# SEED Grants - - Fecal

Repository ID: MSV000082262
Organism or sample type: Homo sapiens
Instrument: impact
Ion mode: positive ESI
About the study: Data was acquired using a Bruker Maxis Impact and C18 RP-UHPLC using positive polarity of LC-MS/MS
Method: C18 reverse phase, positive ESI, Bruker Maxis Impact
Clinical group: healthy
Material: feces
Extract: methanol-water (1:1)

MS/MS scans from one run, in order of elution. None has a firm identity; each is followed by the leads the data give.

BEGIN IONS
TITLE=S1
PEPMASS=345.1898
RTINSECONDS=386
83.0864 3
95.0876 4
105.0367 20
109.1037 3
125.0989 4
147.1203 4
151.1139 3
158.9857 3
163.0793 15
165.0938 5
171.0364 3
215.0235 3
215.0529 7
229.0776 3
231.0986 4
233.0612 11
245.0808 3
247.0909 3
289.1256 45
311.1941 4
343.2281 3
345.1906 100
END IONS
Mass differences fit C4H8 to 289.1256. Fragments with one fitting formula: 151.1139 C10H15O+, 95.0876 C7H11+, 83.0864 C6H11+. Formula: undetermined. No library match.

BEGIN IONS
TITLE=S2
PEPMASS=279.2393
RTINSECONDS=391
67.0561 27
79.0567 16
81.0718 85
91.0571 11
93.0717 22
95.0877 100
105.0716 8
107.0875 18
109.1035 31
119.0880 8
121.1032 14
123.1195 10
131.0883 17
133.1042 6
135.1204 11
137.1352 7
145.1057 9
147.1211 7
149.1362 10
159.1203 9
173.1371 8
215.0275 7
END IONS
Fragments with one fitting formula: 67.0561 C5H7+. Formula: undetermined. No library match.

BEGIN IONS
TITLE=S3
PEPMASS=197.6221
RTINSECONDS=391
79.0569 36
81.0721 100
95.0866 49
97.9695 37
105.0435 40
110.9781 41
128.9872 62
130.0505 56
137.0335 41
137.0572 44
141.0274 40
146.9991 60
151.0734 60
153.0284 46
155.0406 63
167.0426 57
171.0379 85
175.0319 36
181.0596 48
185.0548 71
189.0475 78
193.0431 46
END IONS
Formula: undetermined. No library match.
